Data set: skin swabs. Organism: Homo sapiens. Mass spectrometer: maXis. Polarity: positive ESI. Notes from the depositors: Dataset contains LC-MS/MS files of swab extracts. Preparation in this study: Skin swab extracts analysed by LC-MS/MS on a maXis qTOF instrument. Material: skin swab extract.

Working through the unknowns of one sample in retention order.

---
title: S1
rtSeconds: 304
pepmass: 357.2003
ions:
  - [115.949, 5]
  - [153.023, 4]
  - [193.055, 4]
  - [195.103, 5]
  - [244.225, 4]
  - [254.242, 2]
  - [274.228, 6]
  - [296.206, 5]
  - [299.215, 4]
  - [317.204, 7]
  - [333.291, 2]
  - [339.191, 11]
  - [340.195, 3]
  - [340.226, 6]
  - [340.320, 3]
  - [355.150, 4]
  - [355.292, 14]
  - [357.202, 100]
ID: Ion formula probably C20H30NaO4+. This scan alone may not settle the call.

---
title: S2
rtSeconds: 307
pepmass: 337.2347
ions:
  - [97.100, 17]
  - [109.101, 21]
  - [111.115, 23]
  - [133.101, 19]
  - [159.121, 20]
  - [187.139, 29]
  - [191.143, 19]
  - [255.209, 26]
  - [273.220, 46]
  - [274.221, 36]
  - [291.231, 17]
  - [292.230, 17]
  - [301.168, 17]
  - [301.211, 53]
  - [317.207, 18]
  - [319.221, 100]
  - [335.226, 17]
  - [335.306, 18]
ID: Ion formula probably C20H33O4+.

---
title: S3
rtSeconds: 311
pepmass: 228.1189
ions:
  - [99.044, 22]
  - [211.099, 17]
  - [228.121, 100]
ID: Ion formula probably C9H19NNaO4+. Another ion of the same compound would help confirm this. Confidence 0.73.
Peaks: m/z 99.044 C5H7O2+; m/z 228.121 precursor

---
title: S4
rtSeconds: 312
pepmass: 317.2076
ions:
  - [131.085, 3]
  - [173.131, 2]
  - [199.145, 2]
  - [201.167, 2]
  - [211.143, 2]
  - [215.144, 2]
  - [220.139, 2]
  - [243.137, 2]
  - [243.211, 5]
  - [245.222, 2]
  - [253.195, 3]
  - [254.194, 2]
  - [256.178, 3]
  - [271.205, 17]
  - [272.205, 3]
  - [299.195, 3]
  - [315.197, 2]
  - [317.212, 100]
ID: Likely formula C20H28O3 ([M+H]+, ion C20H29O3+). This scan alone may not settle the call. Confidence 0.73.
Peaks: m/z 131.085 C10H11+; m/z 173.131 C13H17+; m/z 215.144 C15H19O+; m/z 243.137 C16H19O2+; m/z 243.211 C18H27+; m/z 253.195 C19H25+; m/z 271.205 C19H27O+; m/z 317.212 precursor

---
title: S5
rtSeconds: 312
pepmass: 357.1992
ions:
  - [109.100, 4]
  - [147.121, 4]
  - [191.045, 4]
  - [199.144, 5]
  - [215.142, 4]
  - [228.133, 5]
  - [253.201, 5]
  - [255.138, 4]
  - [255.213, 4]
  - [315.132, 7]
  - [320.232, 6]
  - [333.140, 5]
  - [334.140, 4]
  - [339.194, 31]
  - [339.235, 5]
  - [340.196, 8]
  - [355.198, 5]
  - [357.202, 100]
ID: Likely formula C20H30O4 ([M+Na]+, ion C20H30NaO4+). This scan alone may not settle the call. Confidence 0.70.
Peaks: m/z 255.213 C19H27+; m/z 339.194 C20H28NaO3+

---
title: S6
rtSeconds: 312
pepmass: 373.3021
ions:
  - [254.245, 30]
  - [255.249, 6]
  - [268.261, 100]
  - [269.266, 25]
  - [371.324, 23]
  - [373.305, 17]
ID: Ion formula probably C20H41N2O4+. This scan alone may not settle the call. Confidence 0.68.
Ranked candidates for C20H40N2O4 [M+H]+: CCCCCCCCCCCCCC(=O)NCCN(CCO)CC(=O)O, p=44%; something else, p=56%
Peaks: m/z 254.245 C16H32NO+; m/z 268.261 C17H34NO+; m/z 373.305 precursor

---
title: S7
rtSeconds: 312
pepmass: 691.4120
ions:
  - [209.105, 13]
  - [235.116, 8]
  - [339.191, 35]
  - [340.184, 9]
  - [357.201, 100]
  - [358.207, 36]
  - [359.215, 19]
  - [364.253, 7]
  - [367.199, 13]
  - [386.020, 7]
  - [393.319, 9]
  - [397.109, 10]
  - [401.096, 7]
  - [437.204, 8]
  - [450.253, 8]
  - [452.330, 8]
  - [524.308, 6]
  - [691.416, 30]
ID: Ion formula probably C40H60NaO8+. This scan alone may not settle the call. Confidence 0.80.
Peaks: m/z 235.116 C10H19O6+; m/z 357.201 C20H30NaO4+; m/z 359.215 C20H32NaO4+; m/z 367.199 C25H28NaO+; m/z 691.416 precursor

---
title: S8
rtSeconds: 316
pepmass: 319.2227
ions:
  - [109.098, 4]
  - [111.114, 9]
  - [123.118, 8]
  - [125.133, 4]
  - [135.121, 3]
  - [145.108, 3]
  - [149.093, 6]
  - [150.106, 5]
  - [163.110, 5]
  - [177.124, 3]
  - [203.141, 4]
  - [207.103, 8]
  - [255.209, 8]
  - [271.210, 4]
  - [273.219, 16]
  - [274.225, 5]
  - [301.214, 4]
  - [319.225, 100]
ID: Composition C20H31O3+; not identified further. This scan alone may not settle the call.

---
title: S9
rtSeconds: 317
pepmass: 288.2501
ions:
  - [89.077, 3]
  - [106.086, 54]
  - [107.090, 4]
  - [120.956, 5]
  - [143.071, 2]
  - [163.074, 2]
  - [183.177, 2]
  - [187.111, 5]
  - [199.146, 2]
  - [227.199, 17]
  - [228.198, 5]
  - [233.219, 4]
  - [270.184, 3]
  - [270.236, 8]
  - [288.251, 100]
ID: [M+H]+ of C16H33NO3; probably Lauryl diethanolamide, CCCCCCCCCCCC(=O)N(CCO)CCO or a near isomer. Likely class: Fatty Acyls. This scan alone may not settle the call. Confidence 0.87.
Ranked candidates for C16H33NO3 [M+H]+: Lauryl diethanolamide, CCCCCCCCCCCC(=O)N(CCO)CCO, p=36%; something else, p=64%
Peaks: m/z 106.086 C4H12NO2+; m/z 143.071 C7H11O3+; m/z 227.199 C14H27O2+; m/z 228.198 C13H26NO2+; m/z 288.251 precursor

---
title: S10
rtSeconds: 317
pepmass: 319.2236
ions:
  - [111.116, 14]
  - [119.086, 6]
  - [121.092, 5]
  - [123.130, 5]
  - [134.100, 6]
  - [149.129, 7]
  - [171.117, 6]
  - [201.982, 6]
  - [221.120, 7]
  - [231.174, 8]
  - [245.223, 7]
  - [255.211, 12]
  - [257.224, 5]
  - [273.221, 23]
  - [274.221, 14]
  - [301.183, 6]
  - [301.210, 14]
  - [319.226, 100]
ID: Ion formula probably C20H31O3+.

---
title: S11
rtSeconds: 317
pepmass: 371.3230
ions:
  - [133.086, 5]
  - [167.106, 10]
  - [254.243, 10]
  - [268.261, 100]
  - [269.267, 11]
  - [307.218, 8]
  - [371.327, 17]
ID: Ion formula probably C21H43N2O3+. This scan alone may not settle the call. Confidence 0.72.
Peaks: m/z 167.106 C10H15O2+; m/z 268.261 C17H34NO+; m/z 371.327 precursor

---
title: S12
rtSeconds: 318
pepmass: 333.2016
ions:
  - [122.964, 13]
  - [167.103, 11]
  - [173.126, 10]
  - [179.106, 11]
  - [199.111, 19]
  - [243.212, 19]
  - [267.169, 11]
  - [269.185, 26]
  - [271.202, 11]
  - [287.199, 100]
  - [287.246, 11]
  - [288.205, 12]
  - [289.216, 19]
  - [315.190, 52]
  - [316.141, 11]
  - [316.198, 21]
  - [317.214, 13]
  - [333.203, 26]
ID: Composition C20H29O4+; not identified further. This scan alone may not settle the call.

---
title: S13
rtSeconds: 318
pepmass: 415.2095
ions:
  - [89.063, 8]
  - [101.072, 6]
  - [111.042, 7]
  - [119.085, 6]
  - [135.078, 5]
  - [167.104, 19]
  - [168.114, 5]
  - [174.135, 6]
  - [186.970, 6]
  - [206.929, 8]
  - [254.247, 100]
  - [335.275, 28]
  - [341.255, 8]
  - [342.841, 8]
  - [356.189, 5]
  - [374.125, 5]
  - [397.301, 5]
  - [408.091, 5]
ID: Ion formula probably C24H31O6+. This scan alone may not settle the call. Some main peaks are unassigned, so the spectrum may be mixed.

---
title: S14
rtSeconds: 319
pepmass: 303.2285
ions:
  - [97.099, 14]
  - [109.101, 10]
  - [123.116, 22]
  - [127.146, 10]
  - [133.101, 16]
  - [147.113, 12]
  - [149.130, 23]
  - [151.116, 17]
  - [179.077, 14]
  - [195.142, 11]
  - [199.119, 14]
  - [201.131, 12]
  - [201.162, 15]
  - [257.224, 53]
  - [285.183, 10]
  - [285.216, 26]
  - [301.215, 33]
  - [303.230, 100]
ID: Ion formula probably C20H31O2+.

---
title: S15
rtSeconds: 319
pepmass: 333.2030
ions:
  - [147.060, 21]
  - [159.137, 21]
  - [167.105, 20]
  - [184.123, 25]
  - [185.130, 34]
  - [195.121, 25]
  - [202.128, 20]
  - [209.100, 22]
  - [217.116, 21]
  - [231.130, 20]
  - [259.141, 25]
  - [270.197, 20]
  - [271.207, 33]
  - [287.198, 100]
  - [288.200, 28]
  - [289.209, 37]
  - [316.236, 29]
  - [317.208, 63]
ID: Losses from the precursor: CH2O2 to 287.198. Ranked ion formulas (unconfirmed): C15H29N2O6+ 0.23. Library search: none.

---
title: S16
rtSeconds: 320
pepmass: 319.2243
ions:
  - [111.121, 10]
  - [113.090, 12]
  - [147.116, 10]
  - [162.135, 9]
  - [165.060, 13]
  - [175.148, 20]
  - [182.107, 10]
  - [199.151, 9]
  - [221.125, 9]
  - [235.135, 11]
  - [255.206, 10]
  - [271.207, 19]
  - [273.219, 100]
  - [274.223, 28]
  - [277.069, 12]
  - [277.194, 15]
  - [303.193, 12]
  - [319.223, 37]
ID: Ion formula probably C20H31O3+. Confidence 0.77.
Ranked candidates for C20H30O3 [M+H]+: Isosteviol, CC12CCC3C(CCC4C(C)(C(=O)O)CCCC34C)(CC1=O)C2, p=20%; Steviol, C=C1CC23CCC4C(C)(C(=O)O)CCCC4(C)C2CCC1(O)C3, p=3%; something else, p=77%
Peaks: m/z 147.116 C11H15+; m/z 175.148 C13H19+; m/z 235.135 C14H19O3+; m/z 271.207 C19H27O+; m/z 273.219 C19H29O+; m/z 303.193 C19H27O3+; m/z 319.223 precursor

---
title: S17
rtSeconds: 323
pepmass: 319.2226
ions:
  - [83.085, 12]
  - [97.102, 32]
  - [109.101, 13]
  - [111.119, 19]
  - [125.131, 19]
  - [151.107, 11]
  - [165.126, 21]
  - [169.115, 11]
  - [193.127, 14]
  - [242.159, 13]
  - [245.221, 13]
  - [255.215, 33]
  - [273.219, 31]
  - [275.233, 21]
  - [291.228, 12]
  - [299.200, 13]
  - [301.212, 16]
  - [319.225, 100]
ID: Composition C20H31O3+; not identified further. This scan alone may not settle the call.

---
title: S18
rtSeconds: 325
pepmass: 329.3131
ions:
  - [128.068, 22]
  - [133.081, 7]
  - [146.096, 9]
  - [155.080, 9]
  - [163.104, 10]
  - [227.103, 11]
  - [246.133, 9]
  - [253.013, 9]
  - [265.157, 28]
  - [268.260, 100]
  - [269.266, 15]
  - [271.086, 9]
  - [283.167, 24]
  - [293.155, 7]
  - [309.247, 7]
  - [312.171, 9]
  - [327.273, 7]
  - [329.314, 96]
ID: Composition C19H41N2O2+; not identified further. This scan alone may not settle the call.

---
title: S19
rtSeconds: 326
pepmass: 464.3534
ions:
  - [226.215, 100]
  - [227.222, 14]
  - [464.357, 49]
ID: [M+H]+ of C24H49NO7; probably CCCCCCCCCCCC(=O)NCCOCCOCCOCCOCCOCCO or a near isomer. Likely class: Carboxylic acids and derivatives. Confidence 0.78.
Ranked candidates for C24H49NO7 [M+H]+: CCCCCCCCCCCC(=O)NCCOCCOCCOCCOCCOCCO, p=78%; something else, p=22%
Peaks: m/z 226.215 C14H28NO+; m/z 464.357 precursor

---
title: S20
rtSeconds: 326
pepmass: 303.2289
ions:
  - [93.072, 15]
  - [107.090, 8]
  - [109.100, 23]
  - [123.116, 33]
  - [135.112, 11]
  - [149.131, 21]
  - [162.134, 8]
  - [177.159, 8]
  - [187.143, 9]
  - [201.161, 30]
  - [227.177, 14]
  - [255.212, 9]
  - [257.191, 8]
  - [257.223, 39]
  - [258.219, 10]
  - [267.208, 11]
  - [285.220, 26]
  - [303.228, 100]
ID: Ion formula probably C20H31O2+. Confidence 0.86.
Peaks: m/z 93.072 C7H9+; m/z 109.100 C8H13+; m/z 123.116 C9H15+; m/z 149.131 C11H17+; m/z 201.161 C15H21+; m/z 227.177 C17H23+; m/z 255.212 C19H27+; m/z 257.191 C18H25O+; m/z 257.223 C19H29+; m/z 267.208 C20H27+; m/z 285.220 C20H29O+; m/z 303.228 precursor

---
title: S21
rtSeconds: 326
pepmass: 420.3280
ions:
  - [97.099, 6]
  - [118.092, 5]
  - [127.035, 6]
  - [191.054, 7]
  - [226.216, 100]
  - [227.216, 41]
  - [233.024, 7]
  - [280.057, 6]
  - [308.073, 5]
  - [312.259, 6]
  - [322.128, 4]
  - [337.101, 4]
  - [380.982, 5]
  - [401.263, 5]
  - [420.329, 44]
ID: Tentatively CCCCCCCCCCCC(=O)NCCOCCOCCOCCOCCO or a related isomer (C22H45NO6, [M+H]+). This scan alone may not settle the call. Confidence 0.62.
Ranked candidates for C22H45NO6 [M+H]+: CCCCCCCCCCCC(=O)NCCOCCOCCOCCOCCO, p=62%; something else, p=38%
Peaks: m/z 97.099 C7H13+; m/z 191.054 C7H11O6+; m/z 226.216 C14H28NO+; m/z 420.329 precursor

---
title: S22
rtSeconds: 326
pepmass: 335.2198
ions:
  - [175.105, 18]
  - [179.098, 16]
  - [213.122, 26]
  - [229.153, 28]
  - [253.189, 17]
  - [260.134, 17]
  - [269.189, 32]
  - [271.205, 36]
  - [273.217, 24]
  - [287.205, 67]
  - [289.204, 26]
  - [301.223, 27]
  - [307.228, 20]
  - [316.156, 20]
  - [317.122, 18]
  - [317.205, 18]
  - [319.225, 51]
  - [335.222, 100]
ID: Ion formula probably C20H31O4+. Some main peaks are unassigned, so the spectrum may be mixed.

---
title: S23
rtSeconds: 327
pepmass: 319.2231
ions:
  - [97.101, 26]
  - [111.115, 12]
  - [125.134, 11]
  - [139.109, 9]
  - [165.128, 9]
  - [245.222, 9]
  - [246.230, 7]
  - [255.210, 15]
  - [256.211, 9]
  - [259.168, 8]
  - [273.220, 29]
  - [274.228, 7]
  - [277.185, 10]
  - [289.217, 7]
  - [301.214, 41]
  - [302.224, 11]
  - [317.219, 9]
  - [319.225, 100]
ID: Composition C20H31O3+; not identified further. This scan alone may not settle the call. Confidence 0.96.
Ranked candidates for C20H30O3 [M+H]+: Steviol, C=C1CC23CCC4C(C)(C(=O)O)CCCC4(C)C2CCC1(O)C3, p=23%; Isosteviol, CC12CCC3C(CCC4C(C)(C(=O)O)CCCC34C)(CC1=O)C2, p=9%; something else, p=68%
Peaks: m/z 97.101 C7H13+; m/z 125.134 C9H17+; m/z 165.128 C11H17O+; m/z 255.210 C19H27+; m/z 259.168 C17H23O2+; m/z 273.220 C19H29O+; m/z 289.217 C19H29O2+; m/z 301.214 C20H29O2+

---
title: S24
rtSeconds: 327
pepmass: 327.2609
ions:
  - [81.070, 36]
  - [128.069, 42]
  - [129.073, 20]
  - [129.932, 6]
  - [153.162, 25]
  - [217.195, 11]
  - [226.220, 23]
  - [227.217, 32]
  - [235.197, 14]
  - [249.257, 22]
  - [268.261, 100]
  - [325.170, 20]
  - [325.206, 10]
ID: Ion formula probably C18H35N2O3+. This scan alone may not settle the call. Confidence 0.69.
Peaks: m/z 81.070 C6H9+; m/z 128.069 C6H10NO2+; m/z 153.162 C11H21+; m/z 217.195 C16H25+; m/z 268.261 C17H34NO+

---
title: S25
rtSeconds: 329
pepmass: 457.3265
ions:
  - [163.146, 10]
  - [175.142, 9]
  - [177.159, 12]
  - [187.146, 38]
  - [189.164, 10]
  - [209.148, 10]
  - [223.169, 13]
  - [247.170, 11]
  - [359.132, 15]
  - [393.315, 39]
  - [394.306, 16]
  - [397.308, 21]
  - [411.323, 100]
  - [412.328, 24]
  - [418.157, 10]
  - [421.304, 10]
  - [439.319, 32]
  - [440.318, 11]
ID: Composition C29H45O4+; not identified further. This scan alone may not settle the call. Confidence 0.94.
Peaks: m/z 163.146 C12H19+; m/z 187.146 C14H19+; m/z 189.164 C14H21+; m/z 223.169 C14H23O2+; m/z 247.170 C16H23O2+; m/z 393.315 C28H41O+; m/z 397.308 C27H41O2+; m/z 411.323 C28H43O2+; m/z 439.319 C29H43O3+
